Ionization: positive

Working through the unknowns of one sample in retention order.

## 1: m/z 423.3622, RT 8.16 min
95.0847/12[C7H11+]  107.0862/7[C8H11+]  109.1008/11[C8H13+]  119.0853/8[C9H11+]  121.1014/16[C9H13+]  123.1163/7[C9H15+]  133.1017/8[C10H13+]  135.1161/10[C10H15+]  137.1312/5  145.1005/4[C11H13+]  147.1165/9[C11H15+]  149.1330/7[C11H17+]  161.1331/9[C12H17+]  163.1479/5[C12H19+]  175.1480/9[C13H19+]  177.1614/5  191.1801/5  201.1639/9[C15H21+]  203.1802/5  205.1932/10  207.1765/4  217.1582/4[C15H21O+]  217.1951/14[C16H25+]  219.1744/16[C15H23O+]  231.1721/5  231.2116/5  245.1893/4[C17H25O+]  245.2242/4  257.2263/5[C19H29+]  259.2045/5[C18H27O+]  271.2391/7  313.2540/5  327.2686/48[C23H35O+]  328.2712/7  339.2664/19[C24H35O+]  423.3629/100[C30H47O+ (precursor)]
Annotation?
Likely formula C30H46O ([M+H]+, ion C30H47O+).

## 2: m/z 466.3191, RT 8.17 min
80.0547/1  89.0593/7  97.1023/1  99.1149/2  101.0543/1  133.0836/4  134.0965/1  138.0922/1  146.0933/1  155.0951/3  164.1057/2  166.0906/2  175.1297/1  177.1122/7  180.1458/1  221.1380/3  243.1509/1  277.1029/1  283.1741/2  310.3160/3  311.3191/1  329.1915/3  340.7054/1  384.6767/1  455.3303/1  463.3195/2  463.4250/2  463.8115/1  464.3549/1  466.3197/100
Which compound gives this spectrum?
Fragments with one fitting formula: 134.0965 C9H12N+, 89.0593 C4H9O2+. No formula scored well. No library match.

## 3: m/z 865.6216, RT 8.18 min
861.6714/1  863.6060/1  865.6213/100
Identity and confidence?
Ion formula probably C44H90NaO14+. This ion alone may not settle the call.

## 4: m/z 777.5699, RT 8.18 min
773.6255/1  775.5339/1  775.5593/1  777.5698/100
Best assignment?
Ion formula probably C40H82NaO12+. This ion alone may not settle the call.

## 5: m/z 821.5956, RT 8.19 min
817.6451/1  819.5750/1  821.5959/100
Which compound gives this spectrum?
Ion formula probably C42H86NaO13+. This ion alone may not settle the call.

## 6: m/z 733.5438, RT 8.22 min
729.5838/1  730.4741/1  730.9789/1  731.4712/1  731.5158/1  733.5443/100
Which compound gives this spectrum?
Ion formula probably C38H78NaO11+. This ion alone may not settle the call.

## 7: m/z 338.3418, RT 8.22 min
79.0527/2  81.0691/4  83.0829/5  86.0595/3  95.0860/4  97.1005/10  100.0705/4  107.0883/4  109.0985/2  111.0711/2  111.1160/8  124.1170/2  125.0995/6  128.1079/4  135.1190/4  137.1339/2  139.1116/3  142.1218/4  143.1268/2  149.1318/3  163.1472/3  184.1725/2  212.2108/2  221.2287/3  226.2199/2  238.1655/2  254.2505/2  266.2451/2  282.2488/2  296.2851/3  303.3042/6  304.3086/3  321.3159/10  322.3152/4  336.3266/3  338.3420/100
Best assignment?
Probably FA 22:1 amide, C22H43NO, as [M+H]+.

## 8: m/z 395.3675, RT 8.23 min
81.0699/8[C6H9+]  83.0848/1[C6H11+]  85.1019/3[C6H13+]  93.0706/1[C7H9+]  95.0861/3[C7H11+]  97.1027/1  105.0698/2[C8H9+]  107.0855/2[C8H11+]  109.1020/3  111.1164/3[C8H15+]  117.0690/1[C9H9+]  119.0859/2[C9H11+]  121.1008/1[C9H13+]  123.1172/2[C9H15+]  125.1309/1  131.0851/4[C10H11+]  133.1010/6[C10H13+]  135.1181/2  137.1326/2[C10H17+]  145.1013/11[C11H13+]  147.1163/6[C11H15+]  157.1011/4[C12H13+]  159.1173/10[C12H15+]  161.1317/3[C12H17+]  171.1165/1[C13H15+]  173.1320/3[C13H17+]  185.1307/1  187.1489/2  199.1479/4[C15H19+]  201.1655/2  213.1632/3[C16H21+]  241.1933/2  255.2096/3[C19H27+]  275.2745/3  289.2919/2  395.3676/100[C29H47+ (precursor)]
What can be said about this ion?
Ion formula probably C29H47+. Class: Steroids and steroid derivatives.
Candidates, with the chance of each: Ikshusterol, CCC(CCC(C)C1CCC2C3C(O)C=C4CC(O)CCC4(C)C3CCC12C)C(C)C as [M+H-2H2O]+, p=0.19 | Stigmast-4-ene-3,6-diol, CCC(CCC(C)C1CCC2C3CC(O)C4=CC(O)CCC4(C)C3CCC12C)C(C)C as [M+H-2H2O]+, p=0.04 | CCC(CCC(C)C1CCC2C3C=CC4=CC=CCC4(C)C3CCC12C)C(C)C as [M+H]+, p=0.04 | not listed, p=0.73

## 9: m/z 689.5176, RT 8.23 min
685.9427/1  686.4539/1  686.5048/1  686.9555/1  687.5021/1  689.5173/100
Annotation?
Reads as inorganic or metal-containing ion.

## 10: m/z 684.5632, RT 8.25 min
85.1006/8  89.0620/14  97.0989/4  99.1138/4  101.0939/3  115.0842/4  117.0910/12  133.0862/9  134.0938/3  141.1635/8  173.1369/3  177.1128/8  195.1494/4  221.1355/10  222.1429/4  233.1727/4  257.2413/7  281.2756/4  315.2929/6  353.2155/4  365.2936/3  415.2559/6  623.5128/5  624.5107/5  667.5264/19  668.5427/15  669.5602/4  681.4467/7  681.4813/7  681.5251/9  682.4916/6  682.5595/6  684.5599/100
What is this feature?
Ion formula probably C36H78NO10+.

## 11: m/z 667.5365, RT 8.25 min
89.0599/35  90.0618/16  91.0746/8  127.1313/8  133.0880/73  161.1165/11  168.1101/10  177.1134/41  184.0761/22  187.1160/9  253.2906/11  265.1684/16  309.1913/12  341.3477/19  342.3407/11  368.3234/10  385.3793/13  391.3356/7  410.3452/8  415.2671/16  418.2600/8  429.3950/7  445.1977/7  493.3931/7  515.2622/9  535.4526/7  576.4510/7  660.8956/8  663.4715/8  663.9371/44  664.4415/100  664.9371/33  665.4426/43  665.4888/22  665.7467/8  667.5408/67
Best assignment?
Fragments with one fitting formula: 91.0746 C4H11O2+, 89.0599 C4H9O2+. No formula scored well. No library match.

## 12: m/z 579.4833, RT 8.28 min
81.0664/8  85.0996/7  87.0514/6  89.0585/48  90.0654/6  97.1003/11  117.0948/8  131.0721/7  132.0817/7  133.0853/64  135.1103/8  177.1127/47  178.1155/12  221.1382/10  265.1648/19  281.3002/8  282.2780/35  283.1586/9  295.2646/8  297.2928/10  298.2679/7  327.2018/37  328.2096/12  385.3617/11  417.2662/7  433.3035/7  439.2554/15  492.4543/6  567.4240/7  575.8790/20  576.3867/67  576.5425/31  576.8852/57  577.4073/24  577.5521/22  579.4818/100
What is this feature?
Ion formula C32H67O8+; adduct and structure open. This scan alone may not settle the call.

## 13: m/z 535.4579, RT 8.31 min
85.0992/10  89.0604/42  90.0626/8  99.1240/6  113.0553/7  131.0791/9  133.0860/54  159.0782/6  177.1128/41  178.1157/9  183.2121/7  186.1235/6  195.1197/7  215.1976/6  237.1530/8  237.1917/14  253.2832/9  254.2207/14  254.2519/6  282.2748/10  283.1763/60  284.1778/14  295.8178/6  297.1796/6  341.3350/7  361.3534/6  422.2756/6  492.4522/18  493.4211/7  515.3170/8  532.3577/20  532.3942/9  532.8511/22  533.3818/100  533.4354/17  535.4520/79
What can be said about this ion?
Neutral losses: HNCO to 492.4522. Fragments with one fitting formula: 133.0860 C6H13O3+. No formula scored well. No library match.

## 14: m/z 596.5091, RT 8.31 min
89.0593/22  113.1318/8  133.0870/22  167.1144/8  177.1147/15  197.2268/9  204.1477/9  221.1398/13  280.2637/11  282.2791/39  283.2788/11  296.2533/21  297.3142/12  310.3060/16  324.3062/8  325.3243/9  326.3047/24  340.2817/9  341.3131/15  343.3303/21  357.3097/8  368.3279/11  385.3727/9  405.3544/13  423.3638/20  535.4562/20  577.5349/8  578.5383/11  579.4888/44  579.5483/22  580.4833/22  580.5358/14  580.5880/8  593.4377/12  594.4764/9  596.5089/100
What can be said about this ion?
Ion formula probably C32H70NO8+. This scan alone may not settle the call.

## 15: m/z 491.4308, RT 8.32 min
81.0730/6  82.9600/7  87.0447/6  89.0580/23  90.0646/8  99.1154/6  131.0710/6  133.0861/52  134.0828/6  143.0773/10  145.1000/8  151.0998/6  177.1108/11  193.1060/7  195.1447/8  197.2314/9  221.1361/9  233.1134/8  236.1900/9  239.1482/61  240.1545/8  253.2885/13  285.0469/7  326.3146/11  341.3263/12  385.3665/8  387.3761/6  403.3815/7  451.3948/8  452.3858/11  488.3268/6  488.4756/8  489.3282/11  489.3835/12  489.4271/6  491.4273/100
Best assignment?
Likely formula C28H58O6 ([M+H]+, ion C28H59O6+).

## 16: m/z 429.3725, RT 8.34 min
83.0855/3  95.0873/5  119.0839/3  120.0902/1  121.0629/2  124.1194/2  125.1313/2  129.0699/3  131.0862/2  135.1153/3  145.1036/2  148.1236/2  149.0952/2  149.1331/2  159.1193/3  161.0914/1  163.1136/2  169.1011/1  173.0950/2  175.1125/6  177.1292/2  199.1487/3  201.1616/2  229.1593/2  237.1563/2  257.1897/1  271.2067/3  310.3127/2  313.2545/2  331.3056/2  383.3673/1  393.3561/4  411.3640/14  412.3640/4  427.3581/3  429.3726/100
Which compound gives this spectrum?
Ion formula C29H49O2+; adduct and structure open.
